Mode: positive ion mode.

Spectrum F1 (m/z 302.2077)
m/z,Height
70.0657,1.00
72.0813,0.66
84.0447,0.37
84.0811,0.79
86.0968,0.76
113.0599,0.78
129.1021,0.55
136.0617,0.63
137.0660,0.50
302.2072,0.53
C14H28N3O4+; most likely C14H27N3O4 as [M+H]+. No structure assigned. This scan alone may not settle the call. (p = 0.80). It comes off at 1.5 min.

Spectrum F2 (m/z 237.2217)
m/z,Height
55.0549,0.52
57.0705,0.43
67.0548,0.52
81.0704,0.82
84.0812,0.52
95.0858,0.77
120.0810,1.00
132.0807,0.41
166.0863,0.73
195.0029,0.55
Low-mass fragments fit 95.0858 C7H11+, 81.0704 C6H9+, 67.0548 C5H7+, 57.0705 C4H9+, 55.0549 C4H7+. It comes off at 1.5 min.

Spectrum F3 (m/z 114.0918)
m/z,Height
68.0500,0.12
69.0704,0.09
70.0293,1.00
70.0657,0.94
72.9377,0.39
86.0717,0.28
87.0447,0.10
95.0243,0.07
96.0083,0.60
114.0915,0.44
Fragments: 70.0657 C4H8N+, 70.0293 C3H4NO+. C6H12NO+; most likely C6H11NO as [M+H]+. No structure assigned. (p = 0.87). It comes off at 1.5 min.
Structure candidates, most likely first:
- Aminocaproic acid, NCCCCCC(=O)O as [M+H-H2O]+ 7%
- 2,4,5-trimethyl-2,5-dihydro-1,3-oxazole, CC1=NC(C)OC1C as [M+H]+ 4%
- 2-[[(1E)-buta-1,3-dienyl]amino]ethanol, C=CC=CNCCO as [M+H]+ 3%
- something else 86%

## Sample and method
Sample origin: Mus musculus
Instrument: Q Exactive Plus
Study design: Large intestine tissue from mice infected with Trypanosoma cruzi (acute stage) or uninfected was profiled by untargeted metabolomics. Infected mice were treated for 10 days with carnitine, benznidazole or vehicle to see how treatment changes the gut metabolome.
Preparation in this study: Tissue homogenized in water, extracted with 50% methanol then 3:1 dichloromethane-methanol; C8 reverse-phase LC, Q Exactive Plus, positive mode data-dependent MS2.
Sample metadata: treatment: none (uninfected); health: uninfected; material: large intestine tissue; time: 10 days of treatment; intestine segment position: C
Dataset: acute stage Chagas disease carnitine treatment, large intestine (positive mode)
